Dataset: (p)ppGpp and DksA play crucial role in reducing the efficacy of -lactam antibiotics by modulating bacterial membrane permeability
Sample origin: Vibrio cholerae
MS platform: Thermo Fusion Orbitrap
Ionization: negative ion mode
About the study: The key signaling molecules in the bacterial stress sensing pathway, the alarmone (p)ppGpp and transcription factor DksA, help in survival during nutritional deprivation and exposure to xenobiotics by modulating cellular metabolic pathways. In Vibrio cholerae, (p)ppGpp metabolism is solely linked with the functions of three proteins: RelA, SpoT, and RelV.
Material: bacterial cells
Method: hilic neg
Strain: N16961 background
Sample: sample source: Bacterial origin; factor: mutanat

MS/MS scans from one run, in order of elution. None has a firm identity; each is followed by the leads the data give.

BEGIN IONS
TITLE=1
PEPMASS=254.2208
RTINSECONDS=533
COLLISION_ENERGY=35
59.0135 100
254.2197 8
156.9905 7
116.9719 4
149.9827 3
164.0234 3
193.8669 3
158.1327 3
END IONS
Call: Ion formula probably C16H29O2-. What was isolated is the M+1 isotope of that ion. Confidence 0.75. The spectrum may be mixed.

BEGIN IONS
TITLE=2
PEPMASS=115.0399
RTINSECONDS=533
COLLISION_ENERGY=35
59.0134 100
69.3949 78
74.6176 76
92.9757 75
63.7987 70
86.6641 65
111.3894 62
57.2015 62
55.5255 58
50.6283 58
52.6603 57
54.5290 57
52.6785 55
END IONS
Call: The ion is C5H7O3-. A better scan would help confirm this. Much of the strong signal is not assigned to this ion. The spectrum may be mixed.

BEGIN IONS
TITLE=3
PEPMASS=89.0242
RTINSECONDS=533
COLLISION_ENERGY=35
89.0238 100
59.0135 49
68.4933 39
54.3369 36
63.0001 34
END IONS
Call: The ion is C3H5O3-. A better scan would help confirm this.

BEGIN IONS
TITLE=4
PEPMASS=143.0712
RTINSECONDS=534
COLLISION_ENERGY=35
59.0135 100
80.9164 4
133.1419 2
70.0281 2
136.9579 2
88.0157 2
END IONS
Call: Likely formula C7H12O3 ([M-H]-, ion C7H11O3-). Confidence 0.85. The spectrum may be mixed.
Assigned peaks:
  59.0135: C2H3O2- (C5H8O lost)

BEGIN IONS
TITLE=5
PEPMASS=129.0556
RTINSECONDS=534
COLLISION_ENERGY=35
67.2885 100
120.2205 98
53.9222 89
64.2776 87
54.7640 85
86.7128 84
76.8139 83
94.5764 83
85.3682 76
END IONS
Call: Ion formula probably C6H9O3-. A better scan would help confirm this. Much of the strong signal is not assigned to this ion.

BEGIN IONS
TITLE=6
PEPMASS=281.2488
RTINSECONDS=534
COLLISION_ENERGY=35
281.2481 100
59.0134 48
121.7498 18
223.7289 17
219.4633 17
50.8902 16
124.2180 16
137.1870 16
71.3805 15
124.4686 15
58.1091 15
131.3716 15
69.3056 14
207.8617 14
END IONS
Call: Ion formula probably C18H33O2-. A better scan would help confirm this. Much of the strong signal is not assigned to this ion.

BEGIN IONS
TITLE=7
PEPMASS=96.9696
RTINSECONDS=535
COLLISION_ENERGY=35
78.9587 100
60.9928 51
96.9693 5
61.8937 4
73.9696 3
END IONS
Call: Likely formula CH3ClO3 ([M-H]-, ion CH2ClO3-). A better scan would help confirm this. Confidence 0.71.
Chance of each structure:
  25% chloromethanetriol, OC(O)(O)Cl as [M-H]-
  5% Carbonic acid, O=C(O)O as [M+Cl]-
  70% not listed
Assigned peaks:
  96.9693: CH2ClO3- (precursor)
  78.9587: CClO2- (H2O lost)
  60.9928: CHO3- (HCl lost)

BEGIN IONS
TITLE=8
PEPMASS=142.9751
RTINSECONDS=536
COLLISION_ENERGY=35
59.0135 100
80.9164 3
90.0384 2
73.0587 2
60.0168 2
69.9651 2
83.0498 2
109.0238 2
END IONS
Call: Ion formula probably C2H4ClO5-. Another ion of the same compound would help confirm this. Confidence 0.81. The spectrum may be mixed.

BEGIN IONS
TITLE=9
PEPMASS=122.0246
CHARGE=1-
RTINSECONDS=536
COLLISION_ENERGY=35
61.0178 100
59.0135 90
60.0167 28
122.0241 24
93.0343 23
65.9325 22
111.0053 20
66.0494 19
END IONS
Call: The ion is C6H4NO2-. A better scan would help confirm this.

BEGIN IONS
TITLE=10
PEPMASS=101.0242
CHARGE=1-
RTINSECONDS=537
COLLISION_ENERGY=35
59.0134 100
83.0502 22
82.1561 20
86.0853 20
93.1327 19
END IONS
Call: The ion is C4H5O3-. Confidence 0.98.
Assigned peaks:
  59.0134: C2H3O2- (C2H2O lost)

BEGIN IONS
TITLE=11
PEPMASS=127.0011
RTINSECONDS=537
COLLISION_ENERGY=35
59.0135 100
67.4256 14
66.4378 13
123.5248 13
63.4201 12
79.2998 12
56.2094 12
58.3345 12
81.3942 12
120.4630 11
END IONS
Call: The ion is C3H4NaO4-. Another ion of the same compound would help confirm this. Much of the strong signal is not assigned to this ion.

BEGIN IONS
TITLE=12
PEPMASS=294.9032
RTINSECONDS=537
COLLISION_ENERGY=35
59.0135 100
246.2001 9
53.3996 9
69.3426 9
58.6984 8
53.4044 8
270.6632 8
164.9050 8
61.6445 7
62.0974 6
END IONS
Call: Probably not a sample metabolite as such: salt cluster ion, C4H6O8ClK2-. A better scan would help confirm this. Confidence 0.95.

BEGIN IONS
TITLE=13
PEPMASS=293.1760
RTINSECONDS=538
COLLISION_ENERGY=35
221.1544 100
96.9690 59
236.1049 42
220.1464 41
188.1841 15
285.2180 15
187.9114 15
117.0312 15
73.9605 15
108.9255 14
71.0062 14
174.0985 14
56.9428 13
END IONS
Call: The ion is C17H25O4-. A better scan would help confirm this. Much of the strong signal is not assigned to this ion.

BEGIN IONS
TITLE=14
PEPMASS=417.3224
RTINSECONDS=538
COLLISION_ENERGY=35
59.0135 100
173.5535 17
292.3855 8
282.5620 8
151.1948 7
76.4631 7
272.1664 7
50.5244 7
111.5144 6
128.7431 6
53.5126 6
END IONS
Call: The ion is C23H45O6-. Confidence 0.94.
Assigned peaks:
  59.0135: C2H3O2-

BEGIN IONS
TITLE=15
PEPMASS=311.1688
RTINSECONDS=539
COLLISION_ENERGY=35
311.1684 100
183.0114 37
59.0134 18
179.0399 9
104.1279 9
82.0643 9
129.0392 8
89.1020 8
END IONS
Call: Likely formula C17H28O3S ([M-H]-, ion C17H27O3S-). A better scan would help confirm this. Confidence 0.70.
Chance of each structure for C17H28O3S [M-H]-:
  7% 4-undecan-3-ylbenzenesulfonic acid, CCCCCCCCC(CC)c1ccc(S(=O)(=O)O)cc1
  5% 4-undecylbenzenesulfonic acid, CCCCCCCCCCCc1ccc(S(=O)(=O)O)cc1
  4% C11-LAS, CCCCCCC(CCCC)c1ccc(S(=O)(=O)O)cc1
  84% not listed
Assigned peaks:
  311.1684: C17H27O3S- (precursor)
  183.0114: C8H7O3S-
  59.0134: C2H3O2-

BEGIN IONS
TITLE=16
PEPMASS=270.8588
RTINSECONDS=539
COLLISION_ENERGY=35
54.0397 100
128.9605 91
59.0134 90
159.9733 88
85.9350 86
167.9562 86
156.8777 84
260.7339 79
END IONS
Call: Reads as inorganic or metal-containing ion. Confidence 0.65.

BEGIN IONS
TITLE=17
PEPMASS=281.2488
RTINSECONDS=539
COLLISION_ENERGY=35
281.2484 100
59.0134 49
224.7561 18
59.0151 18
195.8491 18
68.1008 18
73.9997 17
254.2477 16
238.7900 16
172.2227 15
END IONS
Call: Ion formula probably C18H33O2-.

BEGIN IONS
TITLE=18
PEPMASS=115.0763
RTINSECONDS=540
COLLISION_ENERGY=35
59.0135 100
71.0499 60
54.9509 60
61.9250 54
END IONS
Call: Likely formula C6H12O2 ([M-H]-, ion C6H11O2-). Confidence 0.73. The spectrum may be mixed.
Chance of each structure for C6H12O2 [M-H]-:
  25% Butyl acetate, CCCCOC(C)=O
  3% 2-hydroperoxy-4-methylpent-1-ene, C=C(CC(C)C)OO
  72% not listed
Assigned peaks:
  71.0499: C4H7O- (C2H4O lost)
  59.0135: C2H3O2- (C4H8 lost)

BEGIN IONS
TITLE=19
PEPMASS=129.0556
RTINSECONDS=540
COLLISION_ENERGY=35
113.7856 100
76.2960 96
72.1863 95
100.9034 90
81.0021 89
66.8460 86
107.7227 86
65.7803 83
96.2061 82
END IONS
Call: Ion formula probably C6H9O3-. A better scan would help confirm this. Much of the strong signal is not assigned to this ion.

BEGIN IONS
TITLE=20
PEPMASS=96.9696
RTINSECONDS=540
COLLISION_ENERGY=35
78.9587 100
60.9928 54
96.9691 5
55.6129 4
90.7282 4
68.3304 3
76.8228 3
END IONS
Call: Likely formula CH3ClO3 ([M-H]-, ion CH2ClO3-). A better scan would help confirm this. Confidence 0.79.
Chance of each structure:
  34% chloromethanetriol, OC(O)(O)Cl as [M-H]-
  7% Carbonic acid, O=C(O)O as [M+Cl]-
  59% not listed
Assigned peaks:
  96.9691: CH2ClO3- (precursor)
  78.9587: CClO2- (H2O lost)
  60.9928: CHO3- (HCl lost)

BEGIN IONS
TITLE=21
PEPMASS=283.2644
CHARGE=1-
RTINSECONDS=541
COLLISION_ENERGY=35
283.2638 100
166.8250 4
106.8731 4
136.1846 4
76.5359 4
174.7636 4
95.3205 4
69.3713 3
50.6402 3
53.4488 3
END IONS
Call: Ion formula probably C18H35O2-. A better scan would help confirm this.

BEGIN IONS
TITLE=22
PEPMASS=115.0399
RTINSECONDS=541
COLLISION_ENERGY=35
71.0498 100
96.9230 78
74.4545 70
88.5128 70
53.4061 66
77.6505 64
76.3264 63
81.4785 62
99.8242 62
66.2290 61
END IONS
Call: The ion is C5H7O3-. A better scan would help confirm this. Much of the strong signal is not assigned to this ion. The spectrum may be mixed.

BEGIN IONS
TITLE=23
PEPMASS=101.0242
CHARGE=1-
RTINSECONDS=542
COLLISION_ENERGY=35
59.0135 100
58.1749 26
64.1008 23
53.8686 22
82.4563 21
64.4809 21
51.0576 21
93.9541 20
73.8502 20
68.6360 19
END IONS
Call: Ion formula probably C4H5O3-. Much of the strong signal is not assigned to this ion.

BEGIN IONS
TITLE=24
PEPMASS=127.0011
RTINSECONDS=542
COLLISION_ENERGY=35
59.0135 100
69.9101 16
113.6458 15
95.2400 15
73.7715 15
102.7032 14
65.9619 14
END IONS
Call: Likely formula C3H6O4 ([M+Na-2H]-, ion C3H4NaO4-). Another ion of the same compound would help confirm this. Confidence 0.86.
Assigned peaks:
  59.0135: C2H3O2- (CHNaO2 lost)

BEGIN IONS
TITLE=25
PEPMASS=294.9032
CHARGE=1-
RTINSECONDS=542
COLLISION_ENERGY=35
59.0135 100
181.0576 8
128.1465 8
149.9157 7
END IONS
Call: Probably not a sample metabolite as such: salt cluster ion, C4H6O8ClK2-. A better scan would help confirm this. Confidence 0.95.

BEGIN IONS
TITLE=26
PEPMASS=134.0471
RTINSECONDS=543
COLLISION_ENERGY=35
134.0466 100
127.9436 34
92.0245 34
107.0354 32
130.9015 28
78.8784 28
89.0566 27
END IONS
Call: The ion is C5H4N5-.

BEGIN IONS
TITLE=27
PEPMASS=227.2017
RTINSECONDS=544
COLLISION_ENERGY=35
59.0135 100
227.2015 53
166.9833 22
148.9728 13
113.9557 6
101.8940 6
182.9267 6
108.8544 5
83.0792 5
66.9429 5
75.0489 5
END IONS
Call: Likely formula C14H28O2 ([M-H]-, ion C14H27O2-). A better scan would help confirm this. Confidence 0.89.
Chance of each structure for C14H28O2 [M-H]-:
  23% Dodecyl acetate, CCCCCCCCCCCCOC(C)=O
  77% not listed
Assigned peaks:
  227.2015: C14H27O2- (precursor)
  59.0135: C2H3O2-

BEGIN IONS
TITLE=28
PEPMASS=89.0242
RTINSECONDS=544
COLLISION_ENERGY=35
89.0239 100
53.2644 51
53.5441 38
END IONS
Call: Ion formula probably C3H5O3-. A better scan would help confirm this.

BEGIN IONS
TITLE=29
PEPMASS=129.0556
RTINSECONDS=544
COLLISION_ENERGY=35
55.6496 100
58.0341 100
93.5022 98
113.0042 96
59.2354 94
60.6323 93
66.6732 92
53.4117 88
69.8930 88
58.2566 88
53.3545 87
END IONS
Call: The ion is C6H9O3-. A better scan would help confirm this. Much of the strong signal is not assigned to this ion.
